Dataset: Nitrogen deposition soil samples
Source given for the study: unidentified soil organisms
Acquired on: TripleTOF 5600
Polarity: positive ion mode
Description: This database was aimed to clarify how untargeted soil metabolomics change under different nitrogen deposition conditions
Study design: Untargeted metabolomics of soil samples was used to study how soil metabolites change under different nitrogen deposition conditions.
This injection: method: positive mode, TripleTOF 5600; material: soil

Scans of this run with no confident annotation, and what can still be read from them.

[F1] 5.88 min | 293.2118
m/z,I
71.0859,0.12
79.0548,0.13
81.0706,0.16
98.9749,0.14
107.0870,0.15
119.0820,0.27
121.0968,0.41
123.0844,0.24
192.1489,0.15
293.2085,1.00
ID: Small ions: 107.0870 C8H11+, 81.0706 C6H9+, 79.0548 C6H7+, 71.0859 C5H11+. No formula scored well. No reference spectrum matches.

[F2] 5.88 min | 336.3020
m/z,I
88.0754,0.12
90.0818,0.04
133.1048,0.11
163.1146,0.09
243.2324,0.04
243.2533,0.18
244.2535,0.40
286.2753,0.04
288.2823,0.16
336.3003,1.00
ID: Tentative composition C18H40NO4+. What was isolated is the M+2 isotope of that ion.

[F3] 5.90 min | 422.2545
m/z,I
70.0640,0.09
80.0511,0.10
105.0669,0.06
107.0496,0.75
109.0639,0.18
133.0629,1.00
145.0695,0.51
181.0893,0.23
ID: Ion formula C23H36NO6+; adduct and structure open. A better scan would help confirm this.

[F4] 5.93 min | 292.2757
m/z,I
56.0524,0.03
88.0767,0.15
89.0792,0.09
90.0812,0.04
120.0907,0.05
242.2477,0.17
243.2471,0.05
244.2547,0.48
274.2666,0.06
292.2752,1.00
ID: Neutral losses: H2O to 274.2666. Small ions: 88.0767 C4H10NO+. No formula scored well. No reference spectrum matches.

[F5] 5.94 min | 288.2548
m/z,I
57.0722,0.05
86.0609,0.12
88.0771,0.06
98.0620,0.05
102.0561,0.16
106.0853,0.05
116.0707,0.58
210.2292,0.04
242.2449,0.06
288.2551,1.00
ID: [M+H]+ of C16H33NO3; a weak lead is 2-(dodecylamino)-3-hydroxybutanoic acid, CCCCCCCCCCCCNC(C(=O)O)C(C)O or something close to it.
Ranked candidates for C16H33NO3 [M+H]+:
  55% 2-(dodecylamino)-3-hydroxybutanoic acid, CCCCCCCCCCCCNC(C(=O)O)C(C)O
  45% none of these
Peak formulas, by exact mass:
  86.0609: C4H8NO+
  88.0771: C4H10NO+
  102.0561: C4H8NO2+
  106.0853: C4H12NO2+
  116.0707: C5H10NO2+
  288.2551: C16H34NO3+ (precursor)

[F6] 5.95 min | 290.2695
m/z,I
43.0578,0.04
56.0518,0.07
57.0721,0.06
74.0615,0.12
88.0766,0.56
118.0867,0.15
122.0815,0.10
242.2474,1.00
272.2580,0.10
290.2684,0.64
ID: [M+H]+ of C16H35NO3; a weak lead is N,N-bis(2-hydroxyethyl)dodecan-1-amine oxide, CCCCCCCCCCCC[N+]([O-])(CCO)CCO or something close to it. Likely class: Organonitrogen compounds.
Ranked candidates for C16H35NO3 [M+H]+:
  51% N,N-bis(2-hydroxyethyl)dodecan-1-amine oxide, CCCCCCCCCCCC[N+]([O-])(CCO)CCO
  49% none of these
Peak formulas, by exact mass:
  74.0615: C3H8NO+
  88.0766: C4H10NO+
  118.0867: C5H12NO2+
  122.0815: C4H12NO3+
  242.2474: C15H32NO+ loss of CH4O2
  272.2580: C16H34NO2+ loss of H2O
  290.2684: C16H36NO3+ (precursor)

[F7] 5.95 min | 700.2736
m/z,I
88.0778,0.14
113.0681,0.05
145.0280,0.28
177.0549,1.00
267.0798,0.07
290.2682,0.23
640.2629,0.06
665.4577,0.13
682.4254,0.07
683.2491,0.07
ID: Tentative formulas, best first: C34H42N3O13+ 0.09. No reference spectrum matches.

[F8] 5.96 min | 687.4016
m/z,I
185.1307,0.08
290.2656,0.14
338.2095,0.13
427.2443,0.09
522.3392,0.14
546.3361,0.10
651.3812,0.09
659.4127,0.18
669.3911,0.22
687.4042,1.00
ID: Neutral losses: H2O to 669.3911, 2 H2O to 651.3812. No formula scored well. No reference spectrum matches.

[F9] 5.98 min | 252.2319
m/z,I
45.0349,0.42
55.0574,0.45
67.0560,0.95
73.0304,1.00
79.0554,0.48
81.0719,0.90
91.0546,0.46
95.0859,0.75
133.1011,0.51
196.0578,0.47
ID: Tentative composition C16H30NO+. This ion alone may not settle the call. Some main peaks are unassigned, so the spectrum may be mixed.

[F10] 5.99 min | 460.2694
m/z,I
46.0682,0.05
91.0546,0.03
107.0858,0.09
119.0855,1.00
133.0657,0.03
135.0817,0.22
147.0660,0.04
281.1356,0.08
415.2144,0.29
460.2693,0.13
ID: Neutral losses: C2H7N to 415.2144. Small ions: 135.0817 C9H11O+, 107.0858 C8H11+. No formula scored well. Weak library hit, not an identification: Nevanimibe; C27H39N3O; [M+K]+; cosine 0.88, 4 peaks.

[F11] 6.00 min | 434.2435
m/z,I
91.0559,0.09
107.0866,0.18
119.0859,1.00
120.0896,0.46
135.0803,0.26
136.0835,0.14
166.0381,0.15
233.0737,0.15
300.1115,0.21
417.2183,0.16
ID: Neutral losses: NH3 to 417.2183. Small ions: 119.0859 C9H11+, 107.0866 C8H11+. No formula scored well. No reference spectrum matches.

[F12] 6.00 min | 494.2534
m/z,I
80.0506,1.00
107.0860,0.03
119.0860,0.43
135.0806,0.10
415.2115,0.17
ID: Small ions: 119.0860 C9H11+, 80.0506 C5H6N+. Tentative formulas, best first: C29H36NO6+ 0.40. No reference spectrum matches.

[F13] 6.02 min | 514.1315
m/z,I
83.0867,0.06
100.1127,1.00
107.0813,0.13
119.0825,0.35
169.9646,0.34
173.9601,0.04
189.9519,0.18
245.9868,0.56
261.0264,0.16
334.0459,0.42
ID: Small ions: 100.1127 C6H14N+, 83.0867 C6H11+. No formula scored well. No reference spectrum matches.

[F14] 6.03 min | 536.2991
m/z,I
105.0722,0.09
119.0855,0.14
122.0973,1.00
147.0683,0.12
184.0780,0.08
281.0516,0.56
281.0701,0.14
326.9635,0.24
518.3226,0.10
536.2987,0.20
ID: Tentative composition C30H43NNaO6+. This ion alone may not settle the call.
Peak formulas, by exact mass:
  119.0855: C9H11+
  122.0973: C8H12N+
  536.2987: C30H43NNaO6+ (precursor)

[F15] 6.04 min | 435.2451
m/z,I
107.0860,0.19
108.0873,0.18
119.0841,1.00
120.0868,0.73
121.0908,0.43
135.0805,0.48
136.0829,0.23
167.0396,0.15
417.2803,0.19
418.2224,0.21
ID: Small ions: 107.0860 C8H11+. No formula scored well. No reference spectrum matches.
